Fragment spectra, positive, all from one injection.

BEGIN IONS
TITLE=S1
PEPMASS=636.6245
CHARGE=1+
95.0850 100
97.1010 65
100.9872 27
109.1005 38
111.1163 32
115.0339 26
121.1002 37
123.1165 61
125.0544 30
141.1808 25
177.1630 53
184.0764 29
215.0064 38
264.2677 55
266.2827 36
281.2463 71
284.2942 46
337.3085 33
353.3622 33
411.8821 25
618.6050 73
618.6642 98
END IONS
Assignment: Best ion formula, uncertain: C41H82NO3+. (p = 0.84). Eluted at 64.9 min.
Peak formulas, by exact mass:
337.3085 C22H41O2+
284.2942 C18H38NO+
281.2463 C18H33O2+
266.2827 C18H36N+
264.2677 C18H34N+
177.1630 C13H21+
123.1165 C9H15+
121.1002 C9H13+
111.1163 C8H15+
109.1005 C8H13+
97.1010 C7H13+
95.0850 C7H11+

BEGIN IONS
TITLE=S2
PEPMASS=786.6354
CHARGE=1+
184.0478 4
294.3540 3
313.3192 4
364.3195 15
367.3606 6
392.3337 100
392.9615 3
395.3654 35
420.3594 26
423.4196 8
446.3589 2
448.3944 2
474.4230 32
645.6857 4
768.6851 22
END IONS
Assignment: Ion formula C45H89NO7P+; adduct and structure open. This scan alone may not settle the call. Eluted at 64.9 min.

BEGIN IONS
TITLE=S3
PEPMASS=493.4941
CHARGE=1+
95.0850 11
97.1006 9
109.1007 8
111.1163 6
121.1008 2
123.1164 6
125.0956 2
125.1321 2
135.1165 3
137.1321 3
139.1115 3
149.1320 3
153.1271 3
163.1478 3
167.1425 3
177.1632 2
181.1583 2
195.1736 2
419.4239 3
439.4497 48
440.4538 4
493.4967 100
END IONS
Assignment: Best ion formula, uncertain: C33H65O2+. This scan alone may not settle the call. (p = 0.69). Eluted at 65.0 min.
Peak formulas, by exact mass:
493.4967 C33H65O2+ (precursor)
439.4497 C29H59O2+ (loss of C4H6)
419.4239 C29H55O+ (loss of C4H10O)
195.1736 C13H23O+
177.1632 C13H21+
167.1425 C11H19O+
163.1478 C12H19+
153.1271 C10H17O+
149.1320 C11H17+
139.1115 C9H15O+
137.1321 C10H17+
135.1165 C10H15+
125.1321 C9H17+
125.0956 C8H13O+
123.1164 C9H15+
121.1008 C9H13+
111.1163 C8H15+
109.1007 C8H13+
97.1006 C7H13+
95.0850 C7H11+

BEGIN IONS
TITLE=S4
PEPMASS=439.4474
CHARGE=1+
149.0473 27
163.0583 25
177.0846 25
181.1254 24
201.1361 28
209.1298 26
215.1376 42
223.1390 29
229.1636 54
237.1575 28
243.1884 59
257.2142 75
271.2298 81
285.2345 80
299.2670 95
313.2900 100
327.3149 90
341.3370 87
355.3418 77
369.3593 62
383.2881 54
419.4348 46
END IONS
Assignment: Best ion formula, uncertain: C29H59O2+. This scan alone may not settle the call. Much of the strong signal is not assigned to this ion. Eluted at 65.0 min.

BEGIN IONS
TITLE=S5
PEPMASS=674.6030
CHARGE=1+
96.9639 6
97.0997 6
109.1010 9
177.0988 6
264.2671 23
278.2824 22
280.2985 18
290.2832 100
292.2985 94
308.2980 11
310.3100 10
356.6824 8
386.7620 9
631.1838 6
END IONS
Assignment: Best ion formula, uncertain: C43H80NO4+. (p = 0.71). Eluted at 65.0 min.
Peak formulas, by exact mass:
310.3100 C20H40NO+
292.2985 C20H38N+
290.2832 C20H36N+
280.2985 C19H38N+
278.2824 C19H36N+
264.2671 C18H34N+
109.1010 C8H13+

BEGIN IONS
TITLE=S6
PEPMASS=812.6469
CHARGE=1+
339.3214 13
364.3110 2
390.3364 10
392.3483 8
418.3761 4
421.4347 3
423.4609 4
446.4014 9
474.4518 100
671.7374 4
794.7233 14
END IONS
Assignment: C47H91NO7P+; most likely C47H90NO7P as [M+H]+. No structure assigned. This scan alone may not settle the call. (p = 0.92). Eluted at 65.1 min.
Peak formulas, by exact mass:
474.4518 C28H60NO4+
390.3364 C25H44NO2+

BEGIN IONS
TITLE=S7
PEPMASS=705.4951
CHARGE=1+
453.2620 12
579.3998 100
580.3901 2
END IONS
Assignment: Best ion formula, uncertain: C45H70O4P+. This scan alone may not settle the call. Eluted at 65.1 min.

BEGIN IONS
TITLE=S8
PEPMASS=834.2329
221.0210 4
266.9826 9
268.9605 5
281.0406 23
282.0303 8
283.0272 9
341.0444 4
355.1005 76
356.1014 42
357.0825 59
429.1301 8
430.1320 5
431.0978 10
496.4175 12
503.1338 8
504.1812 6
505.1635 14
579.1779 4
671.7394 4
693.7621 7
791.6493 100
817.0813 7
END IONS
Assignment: Reads as siloxane background ion. This scan alone may not settle the call. (p = 0.93). Eluted at 65.2 min.

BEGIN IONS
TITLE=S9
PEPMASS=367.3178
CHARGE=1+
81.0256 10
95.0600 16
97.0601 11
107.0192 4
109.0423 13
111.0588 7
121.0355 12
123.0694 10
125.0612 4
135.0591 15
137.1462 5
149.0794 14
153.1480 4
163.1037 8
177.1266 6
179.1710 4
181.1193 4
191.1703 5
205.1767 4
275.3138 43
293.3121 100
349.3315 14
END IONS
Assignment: Ion formula C23H43O3+; adduct and structure open. This scan alone may not settle the call. Much of the strong signal is not assigned to this ion. Eluted at 65.2 min.

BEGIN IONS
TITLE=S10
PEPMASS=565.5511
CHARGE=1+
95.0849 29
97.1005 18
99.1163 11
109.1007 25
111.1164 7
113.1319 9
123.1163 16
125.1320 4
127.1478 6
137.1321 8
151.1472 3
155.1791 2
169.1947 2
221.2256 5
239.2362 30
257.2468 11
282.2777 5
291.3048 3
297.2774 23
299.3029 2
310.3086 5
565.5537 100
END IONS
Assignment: Best ion formula, uncertain: C37H73O3+. This ion alone may not settle the call. (p = 0.52). Eluted at 65.3 min.
Peak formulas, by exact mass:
565.5537 C37H73O3+ (precursor)
297.2774 C19H37O2+
291.3048 C21H39+
257.2468 C16H33O2+
239.2362 C16H31O+
221.2256 C16H29+
169.1947 C12H25+
155.1791 C11H23+
151.1472 C11H19+
137.1321 C10H17+
127.1478 C9H19+
125.1320 C9H17+
123.1163 C9H15+
113.1319 C8H17+
111.1164 C8H15+
109.1007 C8H13+
99.1163 C7H15+
97.1005 C7H13+
95.0849 C7H11+

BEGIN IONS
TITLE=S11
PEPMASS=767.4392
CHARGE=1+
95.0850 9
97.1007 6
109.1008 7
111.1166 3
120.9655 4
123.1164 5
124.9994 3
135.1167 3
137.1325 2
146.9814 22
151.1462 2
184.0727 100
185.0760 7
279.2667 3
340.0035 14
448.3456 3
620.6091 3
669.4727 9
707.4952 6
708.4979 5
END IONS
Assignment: By mass alone: 109.1008 C8H13+, 97.1007 C7H13+, 95.0850 C7H11+. Formula: undetermined. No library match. Eluted at 65.3 min.

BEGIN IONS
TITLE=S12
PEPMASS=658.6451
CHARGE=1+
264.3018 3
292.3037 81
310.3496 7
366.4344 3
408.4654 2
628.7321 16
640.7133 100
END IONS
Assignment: Ion formula C44H84NO2+; adduct and structure open. This scan alone may not settle the call. Much of the strong signal is not assigned to this ion. Eluted at 65.5 min.

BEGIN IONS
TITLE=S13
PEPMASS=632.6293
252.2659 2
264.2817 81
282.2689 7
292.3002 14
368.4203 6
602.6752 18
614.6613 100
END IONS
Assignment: Ion formula C42H82NO2+; adduct and structure open. This scan alone may not settle the call. Eluted at 65.6 min.

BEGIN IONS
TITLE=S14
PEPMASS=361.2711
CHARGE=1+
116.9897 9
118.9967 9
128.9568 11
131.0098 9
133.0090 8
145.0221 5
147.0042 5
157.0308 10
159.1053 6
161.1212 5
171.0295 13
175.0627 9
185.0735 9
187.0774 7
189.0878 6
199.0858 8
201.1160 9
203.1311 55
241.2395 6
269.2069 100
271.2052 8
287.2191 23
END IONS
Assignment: Ion formula C23H37O3+; adduct and structure open. This scan alone may not settle the call. Much of the strong signal is not assigned to this ion. Eluted at 65.6 min.

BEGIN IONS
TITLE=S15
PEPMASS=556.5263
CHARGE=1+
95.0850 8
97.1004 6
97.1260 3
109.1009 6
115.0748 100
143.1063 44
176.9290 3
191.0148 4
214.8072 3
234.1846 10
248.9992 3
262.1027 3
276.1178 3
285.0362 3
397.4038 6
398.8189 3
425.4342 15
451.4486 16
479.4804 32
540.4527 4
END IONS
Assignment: C34H70NO4+; most likely C34H66O4 as [M+NH4]+. No structure assigned. (p = 0.70). Eluted at 65.6 min.
Peak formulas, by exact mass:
479.4804 C32H63O2+ (loss of C2H7NO2)
451.4486 C30H59O2+ (loss of C4H11NO2)
425.4342 C28H57O2+ (loss of C6H13NO2)
397.4038 C26H53O2+ (loss of C8H17NO2)
234.1846 C15H24NO+
143.1063 C8H15O2+
115.0748 C6H11O2+
109.1009 C8H13+
97.1004 C7H13+
95.0850 C7H11+

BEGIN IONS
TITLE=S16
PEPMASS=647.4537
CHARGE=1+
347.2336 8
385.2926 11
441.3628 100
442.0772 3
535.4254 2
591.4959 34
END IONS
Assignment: Tentatively Irgafos 168, CC(C)(C)c1ccc(OP(Oc2ccc(C(C)(C)C)cc2C(C)(C)C)Oc2ccc(C(C)(C)C)cc2C(C)(C)C)c(C(C)(C)C)c1 (C42H63O3P, [M+H]+). This scan alone may not settle the call. (p = 0.53). Eluted at 65.6 min.
Ranked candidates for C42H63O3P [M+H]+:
Irgafos 168, CC(C)(C)c1ccc(OP(Oc2ccc(C(C)(C)C)cc2C(C)(C)C)Oc2ccc(C(C)(C)C)cc2C(C)(C)C)c(C(C)(C)C)c1 (0.53)
tris(3,5-ditert-butylphenyl) phosphite, CC(C)(C)c1cc(OP(Oc2cc(C(C)(C)C)cc(C(C)(C)C)c2)Oc2cc(C(C)(C)C)cc(C(C)(C)C)c2)cc(C(C)(C)C)c1 (0.03)
not listed (0.44)

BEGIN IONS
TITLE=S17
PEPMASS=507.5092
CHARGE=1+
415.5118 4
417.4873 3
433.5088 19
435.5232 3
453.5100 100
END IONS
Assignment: Best ion formula, uncertain: C34H67O2+. This scan alone may not settle the call. Much of the strong signal is not assigned to this ion. Eluted at 65.9 min.

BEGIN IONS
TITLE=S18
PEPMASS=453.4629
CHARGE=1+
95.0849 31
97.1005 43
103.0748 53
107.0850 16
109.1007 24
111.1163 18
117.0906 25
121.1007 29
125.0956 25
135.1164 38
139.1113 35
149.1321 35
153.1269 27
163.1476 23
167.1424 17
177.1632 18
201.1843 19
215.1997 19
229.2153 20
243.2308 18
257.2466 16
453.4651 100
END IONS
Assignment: Best ion formula, uncertain: C30H61O2+. Likely class: Fatty Acyls. (p = 0.81). Eluted at 65.9 min.
Peak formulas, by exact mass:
453.4651 C30H61O2+ (precursor)
257.2466 C16H33O2+ (loss of C14H28)
243.2308 C15H31O2+
229.2153 C14H29O2+
215.1997 C13H27O2+
201.1843 C12H25O2+
177.1632 C13H21+
167.1424 C11H19O+
163.1476 C12H19+
153.1269 C10H17O+
149.1321 C11H17+
139.1113 C9H15O+
135.1164 C10H15+
125.0956 C8H13O+
121.1007 C9H13+
117.0906 C6H13O2+
111.1163 C8H15+
109.1007 C8H13+
107.0850 C8H11+
103.0748 C5H11O2+
97.1005 C7H13+
95.0849 C7H11+

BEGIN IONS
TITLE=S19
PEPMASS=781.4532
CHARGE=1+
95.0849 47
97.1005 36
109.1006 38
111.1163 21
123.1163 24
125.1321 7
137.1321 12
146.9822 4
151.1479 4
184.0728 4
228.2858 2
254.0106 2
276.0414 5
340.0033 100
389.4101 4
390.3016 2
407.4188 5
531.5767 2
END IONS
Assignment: By mass alone: 137.1321 C10H17+, 125.1321 C9H17+, 123.1163 C9H15+, 111.1163 C8H15+, 109.1006 C8H13+, 97.1005 C7H13+, 95.0849 C7H11+. Formula: undetermined. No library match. Eluted at 65.9 min.

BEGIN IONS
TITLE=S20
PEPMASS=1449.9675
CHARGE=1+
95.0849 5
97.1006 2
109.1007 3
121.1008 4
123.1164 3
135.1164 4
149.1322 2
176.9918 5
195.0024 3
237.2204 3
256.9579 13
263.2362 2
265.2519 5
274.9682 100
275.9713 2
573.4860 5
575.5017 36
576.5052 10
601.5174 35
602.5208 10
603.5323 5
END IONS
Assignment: Best ion formula, uncertain: C79H144NaO17P2+. (p = 0.64). Eluted at 65.9 min.
Peak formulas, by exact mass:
274.9682 C3H10NaO9P2+
265.2519 C18H33O+
256.9579 C3H8NaO8P2+
176.9918 C3H7NaO5P+
95.0849 C7H11+

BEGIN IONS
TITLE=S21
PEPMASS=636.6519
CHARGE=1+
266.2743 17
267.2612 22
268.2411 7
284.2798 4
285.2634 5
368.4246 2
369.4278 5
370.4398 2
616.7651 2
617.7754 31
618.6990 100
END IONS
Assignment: Reads as inorganic or metal-containing ion. This scan alone may not settle the call. (p = 0.78). Eluted at 66.0 min.

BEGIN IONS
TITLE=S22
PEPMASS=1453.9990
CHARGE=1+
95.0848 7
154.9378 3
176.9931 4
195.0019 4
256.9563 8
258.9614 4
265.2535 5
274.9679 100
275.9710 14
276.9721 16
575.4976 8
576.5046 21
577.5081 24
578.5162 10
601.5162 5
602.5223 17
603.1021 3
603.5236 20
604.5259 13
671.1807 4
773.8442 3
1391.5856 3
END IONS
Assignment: Best ion formula, uncertain: C81H147O17P2+. This ion alone may not settle the call. Eluted at 66.1 min.

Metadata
Source: Homo sapiens
MS platform: LTQ Orbitrap Velos
Method: lipidomics, positive mode
Treatment: icMERS-CoV infection
Time: 24 hours
Material: Calu-3 2B4 cells
Project: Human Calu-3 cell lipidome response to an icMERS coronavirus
